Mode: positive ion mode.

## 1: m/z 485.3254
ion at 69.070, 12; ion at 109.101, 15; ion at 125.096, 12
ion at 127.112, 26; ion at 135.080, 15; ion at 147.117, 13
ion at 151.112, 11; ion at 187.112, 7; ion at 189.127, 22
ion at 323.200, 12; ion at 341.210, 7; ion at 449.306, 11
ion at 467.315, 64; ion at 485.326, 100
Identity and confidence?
Precursor loses H2O to 467.315, 2 H2O to 449.306. Main product ions: 467.315 C30H43O4+, 189.127 C13H17O+, 127.112 C8H15O+. Ion C30H45O5+, likely [M+H]+ of C30H44O5; structure open. Likely class: Steroids and steroid derivatives. Estimated probability 0.86. tR 6.8 min.

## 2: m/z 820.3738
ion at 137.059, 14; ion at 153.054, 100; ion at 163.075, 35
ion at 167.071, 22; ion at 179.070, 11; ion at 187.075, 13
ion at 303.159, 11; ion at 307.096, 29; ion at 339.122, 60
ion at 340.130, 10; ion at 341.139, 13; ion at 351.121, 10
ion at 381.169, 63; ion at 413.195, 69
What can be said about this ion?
Fragments: 413.195 C24H29O6+, 153.054 C8H9O3+. Best ion formula, uncertain: C41H58NO16+. Estimated probability 0.56. tR 6.8 min.

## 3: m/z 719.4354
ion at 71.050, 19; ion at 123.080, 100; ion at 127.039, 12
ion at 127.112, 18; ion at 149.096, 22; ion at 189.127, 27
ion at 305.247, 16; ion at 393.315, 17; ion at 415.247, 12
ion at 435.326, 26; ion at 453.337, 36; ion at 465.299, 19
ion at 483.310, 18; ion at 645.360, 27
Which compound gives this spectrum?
Assigned ions: 453.337 C30H45O3+, 189.127 C13H17O+, 123.080 C8H11O+. Best ion formula, uncertain: C40H63O11+. Estimated probability 0.87. tR 6.8 min.

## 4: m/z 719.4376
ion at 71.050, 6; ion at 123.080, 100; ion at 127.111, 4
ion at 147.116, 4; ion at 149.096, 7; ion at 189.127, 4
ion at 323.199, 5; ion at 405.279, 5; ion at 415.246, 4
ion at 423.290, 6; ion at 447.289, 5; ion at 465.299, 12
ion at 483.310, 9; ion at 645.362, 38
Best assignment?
Best ion formula, uncertain: C40H63O11+. This scan alone may not settle the call. Estimated probability 0.85. tR 6.8 min.

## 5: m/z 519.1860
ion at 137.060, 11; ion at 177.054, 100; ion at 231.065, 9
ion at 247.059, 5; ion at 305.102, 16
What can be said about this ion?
Ion C26H31O11+, likely [M+H]+ of C26H30O11; structure open. Estimated probability 0.83. tR 6.8 min.

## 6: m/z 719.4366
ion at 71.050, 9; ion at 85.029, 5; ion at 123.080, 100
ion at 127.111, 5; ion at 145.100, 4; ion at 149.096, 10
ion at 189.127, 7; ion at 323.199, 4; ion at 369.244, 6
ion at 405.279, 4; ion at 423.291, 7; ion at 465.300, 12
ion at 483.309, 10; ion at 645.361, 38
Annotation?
Best ion formula, uncertain: C40H63O11+. This scan alone may not settle the call. Estimated probability 0.85. tR 6.8 min.

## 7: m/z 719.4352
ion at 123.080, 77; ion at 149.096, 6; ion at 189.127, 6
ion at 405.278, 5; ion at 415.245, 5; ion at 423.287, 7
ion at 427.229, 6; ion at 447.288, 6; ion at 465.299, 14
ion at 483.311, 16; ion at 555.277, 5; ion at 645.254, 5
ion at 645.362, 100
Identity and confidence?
Best ion formula, uncertain: C40H63O11+. This scan alone may not settle the call. Estimated probability 0.85. tR 6.8 min.

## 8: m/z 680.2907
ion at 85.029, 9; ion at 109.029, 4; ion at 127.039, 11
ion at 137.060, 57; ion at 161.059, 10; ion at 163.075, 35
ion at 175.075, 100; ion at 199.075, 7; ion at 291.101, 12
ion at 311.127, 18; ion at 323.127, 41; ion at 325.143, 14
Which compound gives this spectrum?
Ion C33H46NO14+, likely [M+NH4]+ of C33H42O14; structure open. Likely class: 2-arylbenzofuran flavonoids. Estimated probability 0.86. tR 6.8 min.

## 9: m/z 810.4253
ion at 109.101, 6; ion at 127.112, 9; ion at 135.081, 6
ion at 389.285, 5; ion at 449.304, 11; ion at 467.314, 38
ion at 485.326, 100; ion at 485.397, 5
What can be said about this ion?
Ion C41H64NO15+, likely [M+NH4]+ of C41H60O15; structure open. Likely class: Steroids and steroid derivatives. Estimated probability 0.85. tR 6.9 min.

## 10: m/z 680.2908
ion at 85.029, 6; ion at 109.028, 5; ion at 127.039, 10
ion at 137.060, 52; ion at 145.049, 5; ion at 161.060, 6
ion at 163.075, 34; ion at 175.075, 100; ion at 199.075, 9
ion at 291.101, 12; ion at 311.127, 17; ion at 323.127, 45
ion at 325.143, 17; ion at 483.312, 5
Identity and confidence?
Main product ions: 175.075 C11H11O2+, 137.060 C8H9O2+. Ion C33H46NO14+, likely [M+NH4]+ of C33H42O14; structure open. Likely class: 2-arylbenzofuran flavonoids. Estimated probability 0.86. tR 6.9 min.

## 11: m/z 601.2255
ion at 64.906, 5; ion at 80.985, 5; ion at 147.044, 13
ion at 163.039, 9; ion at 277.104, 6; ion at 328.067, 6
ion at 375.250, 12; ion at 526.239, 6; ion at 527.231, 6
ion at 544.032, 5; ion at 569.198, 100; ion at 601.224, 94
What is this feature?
Precursor loses CH4O to 569.198. Best ion formula, uncertain: C29H38NaO12+. Estimated probability 0.77. tR 6.9 min.

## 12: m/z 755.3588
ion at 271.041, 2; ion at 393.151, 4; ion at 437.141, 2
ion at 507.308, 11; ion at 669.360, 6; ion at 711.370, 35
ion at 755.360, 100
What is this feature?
Precursor loses CO2 to 711.370, C3H2O3 to 669.360. Main product ions: 711.370 C38H56NaO11+, 669.360 C36H54NaO10+, 507.308 C30H44NaO5+. Ion C39H56NaO13+, likely [M+Na]+ of C39H56O13; structure open. Estimated probability 0.79. tR 6.9 min.
Ranked candidates for C39H56O13 [M+Na]+: CC(C)=CC1CC(C)(O)C2C(CC3(C)C4CC=C5C(CC(OC6OC(COC(=O)CC(=O)O)C(O)C(O)C6O)C(=O)C5(C)C)C4(C)C(=O)CC23C)O1 (in silico), p=12% | none of these, p=88%

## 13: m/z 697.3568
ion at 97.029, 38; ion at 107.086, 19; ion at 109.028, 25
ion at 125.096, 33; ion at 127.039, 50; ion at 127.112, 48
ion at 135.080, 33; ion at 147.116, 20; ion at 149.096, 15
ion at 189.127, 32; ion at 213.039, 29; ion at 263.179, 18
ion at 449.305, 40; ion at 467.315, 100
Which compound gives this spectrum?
Fragments with one fitting formula: 147.116 C11H15+, 127.039 C6H7O3+, 125.096 C8H13O+, 107.086 C8H11+, 97.029 C5H5O2+. Candidate ion formulas, none certain: C39H53O11+ (score 0.75, explains 100%). The first would be C39H52O11 as [M+H]+. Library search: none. tR 6.9 min.

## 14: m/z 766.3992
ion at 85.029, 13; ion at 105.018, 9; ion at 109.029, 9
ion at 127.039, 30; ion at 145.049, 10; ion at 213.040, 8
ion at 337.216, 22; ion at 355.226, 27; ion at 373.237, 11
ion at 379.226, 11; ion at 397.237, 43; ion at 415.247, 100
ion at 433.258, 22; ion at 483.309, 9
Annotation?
Fragments with one fitting formula: 109.029 C6H5O2+, 105.018 C3H5O4+, 85.029 C4H5O2+. No formula scored well. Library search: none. tR 6.9 min.

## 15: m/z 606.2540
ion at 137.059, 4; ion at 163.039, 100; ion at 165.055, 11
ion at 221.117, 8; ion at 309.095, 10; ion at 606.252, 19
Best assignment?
Ion C30H40NO12+, likely [M+NH4]+ of C30H36O12; structure open. Estimated probability 0.87. tR 7.0 min.

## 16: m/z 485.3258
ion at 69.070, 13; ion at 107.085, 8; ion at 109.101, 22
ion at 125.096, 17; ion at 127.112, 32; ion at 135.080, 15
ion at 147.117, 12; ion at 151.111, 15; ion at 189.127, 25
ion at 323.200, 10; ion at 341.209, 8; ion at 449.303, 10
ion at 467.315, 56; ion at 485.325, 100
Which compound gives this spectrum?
Precursor loses H2O to 467.315. Ion C30H45O5+, likely [M+H]+ of C30H44O5; structure open. Likely class: Steroids and steroid derivatives. Estimated probability 0.87. tR 7.1 min.

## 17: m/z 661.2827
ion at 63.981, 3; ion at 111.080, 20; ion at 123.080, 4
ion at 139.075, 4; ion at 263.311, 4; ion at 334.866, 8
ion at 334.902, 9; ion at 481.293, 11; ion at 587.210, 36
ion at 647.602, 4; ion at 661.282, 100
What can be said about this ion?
Best ion formula, uncertain: C32H46NaO13+. Estimated probability 0.51. tR 7.1 min.
Ranked candidates for C32H46O13 [M+Na]+: COCOC1C(OCOC)C2(C(=O)OC)OCC34C(CC5C(C)C(=O)C(O)CC5(C)C13)OC(=O)C(OC(=O)C=C(C)C(C)C)C24, p=20% | none of these, p=80%

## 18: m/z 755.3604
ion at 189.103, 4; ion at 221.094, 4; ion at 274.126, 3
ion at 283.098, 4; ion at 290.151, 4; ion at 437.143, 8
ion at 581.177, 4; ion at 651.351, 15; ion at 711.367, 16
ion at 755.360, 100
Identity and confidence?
Best ion formula, uncertain: C39H56NaO13+. This scan alone may not settle the call. tR 7.1 min.

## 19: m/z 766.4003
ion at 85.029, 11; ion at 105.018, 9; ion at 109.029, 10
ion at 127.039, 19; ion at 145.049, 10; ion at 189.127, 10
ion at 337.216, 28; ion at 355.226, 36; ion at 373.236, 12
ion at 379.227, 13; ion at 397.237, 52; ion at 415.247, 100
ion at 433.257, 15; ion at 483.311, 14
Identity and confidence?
Fragments with one fitting formula: 127.039 C6H7O3+, 109.029 C6H5O2+, 105.018 C3H5O4+, 85.029 C4H5O2+. No formula scored well. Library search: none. tR 7.1 min.

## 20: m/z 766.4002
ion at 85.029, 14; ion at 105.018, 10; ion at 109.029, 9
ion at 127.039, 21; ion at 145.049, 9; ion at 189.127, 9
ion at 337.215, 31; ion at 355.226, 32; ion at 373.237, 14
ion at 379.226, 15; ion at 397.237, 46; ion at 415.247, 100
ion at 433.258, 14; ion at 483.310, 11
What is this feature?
Fragments with one fitting formula: 109.029 C6H5O2+, 105.018 C3H5O4+, 85.029 C4H5O2+. No formula scored well. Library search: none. tR 7.2 min.

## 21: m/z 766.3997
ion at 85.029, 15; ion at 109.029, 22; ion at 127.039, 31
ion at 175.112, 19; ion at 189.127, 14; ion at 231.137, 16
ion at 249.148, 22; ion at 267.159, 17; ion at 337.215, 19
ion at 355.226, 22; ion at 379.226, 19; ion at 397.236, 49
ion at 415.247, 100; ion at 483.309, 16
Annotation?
Fragments with one fitting formula: 109.029 C6H5O2+, 85.029 C4H5O2+. No formula scored well. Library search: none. tR 7.2 min.

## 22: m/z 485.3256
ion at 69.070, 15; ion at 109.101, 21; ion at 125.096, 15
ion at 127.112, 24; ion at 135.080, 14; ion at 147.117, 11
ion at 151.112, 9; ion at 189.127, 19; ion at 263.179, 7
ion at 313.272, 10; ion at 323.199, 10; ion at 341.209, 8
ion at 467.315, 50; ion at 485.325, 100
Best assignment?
Precursor loses H2O to 467.315. Fragment formulas: 467.315 C30H43O4+, 127.112 C8H15O+, 109.101 C8H13+. Ion C30H45O5+, likely [M+H]+ of C30H44O5; structure open. Likely class: Steroids and steroid derivatives. Estimated probability 0.86. tR 7.2 min.

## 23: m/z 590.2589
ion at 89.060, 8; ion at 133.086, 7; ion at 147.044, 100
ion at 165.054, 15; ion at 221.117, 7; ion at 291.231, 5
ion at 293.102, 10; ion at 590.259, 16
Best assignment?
Fragment formulas: 293.102 C15H17O6+, 165.054 C9H9O3+, 147.044 C9H7O2+. Best ion formula, uncertain: C30H40NO11+. Estimated probability 0.51. tR 7.3 min.

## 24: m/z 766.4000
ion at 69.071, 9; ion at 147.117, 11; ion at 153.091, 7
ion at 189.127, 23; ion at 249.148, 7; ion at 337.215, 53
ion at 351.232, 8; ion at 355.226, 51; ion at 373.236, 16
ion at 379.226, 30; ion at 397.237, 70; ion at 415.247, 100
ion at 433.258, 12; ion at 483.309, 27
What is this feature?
Fragments with one fitting formula: 147.117 C11H15+, 69.071 C5H9+. No formula scored well. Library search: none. tR 7.3 min.

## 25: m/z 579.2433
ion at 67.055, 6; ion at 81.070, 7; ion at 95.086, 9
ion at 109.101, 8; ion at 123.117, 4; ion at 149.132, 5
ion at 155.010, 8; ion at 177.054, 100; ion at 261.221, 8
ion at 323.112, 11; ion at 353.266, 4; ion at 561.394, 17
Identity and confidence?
Candidate ion formulas, none certain: C29H39O12+ (score 0.53, explains 77%). The first would be C29H38O12 as [M+H]+. Assuming C29H39O12+: assigned ions: 323.112 C16H19O7+, 177.054 C10H9O3+, 109.101 C8H13+, 95.086 C7H11+. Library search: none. tR 7.3 min.

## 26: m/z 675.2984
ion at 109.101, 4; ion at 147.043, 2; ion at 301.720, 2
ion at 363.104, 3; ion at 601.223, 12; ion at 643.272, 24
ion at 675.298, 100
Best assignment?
Precursor loses CH4O to 643.272. Best ion formula, uncertain: C33H48NaO13+. Estimated probability 0.51. tR 7.4 min.

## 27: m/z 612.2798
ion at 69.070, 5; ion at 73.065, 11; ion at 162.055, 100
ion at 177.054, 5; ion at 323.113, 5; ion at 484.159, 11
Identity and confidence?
Candidate ion formulas, none certain: C33H42NO10+ (score 0.59, explains 97%). Assuming C33H42NO10+: assigned ions: 162.055 C9H8NO2+, 73.065 C4H9O+. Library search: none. tR 7.4 min.

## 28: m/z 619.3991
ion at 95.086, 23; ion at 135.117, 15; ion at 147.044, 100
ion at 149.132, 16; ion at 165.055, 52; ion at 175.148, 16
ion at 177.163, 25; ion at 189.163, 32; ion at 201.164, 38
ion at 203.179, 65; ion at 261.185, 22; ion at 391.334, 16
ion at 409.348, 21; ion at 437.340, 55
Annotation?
Main product ions: 437.340 C30H45O2+, 203.179 C15H23+, 147.044 C9H7O2+. [M+H]+ of C39H54O6; a weak lead is 3-O-cis-Coumaroylmaslinic acid, CC1(C)CCC2(C(=O)O)CCC3(C)C(=CCC4C5(C)CC(O)C(OC(=O)C=Cc6ccc(O)cc6)C(C)(C)C5CCC43C)C2C1 or something close to it. Likely class: Prenol lipids. Estimated probability 0.52. tR 7.4 min.
Ranked candidates for C39H54O6 [M+H]+: 3-O-cis-Coumaroylmaslinic acid, CC1(C)CCC2(C(=O)O)CCC3(C)C(=CCC4C5(C)CC(O)C(OC(=O)C=Cc6ccc(O)cc6)C(C)(C)C5CCC43C)C2C1, p=17% | CC1CCC2(C(=O)O)CCC3(C)C(=CCC4C5(C)CC(O)C(OC(=O)C=Cc6ccc(O)cc6)C(C)(C)C5CCC43C)C2C1C, p=9% | none of these, p=74%

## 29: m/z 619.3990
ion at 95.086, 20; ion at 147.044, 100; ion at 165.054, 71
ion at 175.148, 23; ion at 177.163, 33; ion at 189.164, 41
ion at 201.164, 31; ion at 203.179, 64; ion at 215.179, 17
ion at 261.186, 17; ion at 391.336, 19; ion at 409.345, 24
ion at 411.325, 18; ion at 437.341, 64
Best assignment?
[M+H]+ of C39H54O6; a weak lead is 3-O-cis-Coumaroylmaslinic acid, CC1(C)CCC2(C(=O)O)CCC3(C)C(=CCC4C5(C)CC(O)C(OC(=O)C=Cc6ccc(O)cc6)C(C)(C)C5CCC43C)C2C1 or something close to it. Likely class: Prenol lipids. Estimated probability 0.52. tR 7.4 min.
Ranked candidates for C39H54O6 [M+H]+: 3-O-cis-Coumaroylmaslinic acid, CC1(C)CCC2(C(=O)O)CCC3(C)C(=CCC4C5(C)CC(O)C(OC(=O)C=Cc6ccc(O)cc6)C(C)(C)C5CCC43C)C2C1, p=17% | CC1CCC2(C(=O)O)CCC3(C)C(=CCC4C5(C)CC(O)C(OC(=O)C=Cc6ccc(O)cc6)C(C)(C)C5CCC43C)C2C1C, p=9% | none of these, p=74%

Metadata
Species: Veronicastrum virginicum
MS platform: Orbitrap Fusion
Study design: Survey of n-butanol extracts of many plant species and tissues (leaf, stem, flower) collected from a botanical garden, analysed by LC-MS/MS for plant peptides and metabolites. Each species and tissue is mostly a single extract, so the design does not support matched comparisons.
Material: stem
Setting: botanical garden, adult live plants
Data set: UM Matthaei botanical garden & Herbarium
Tags: Plant peptides
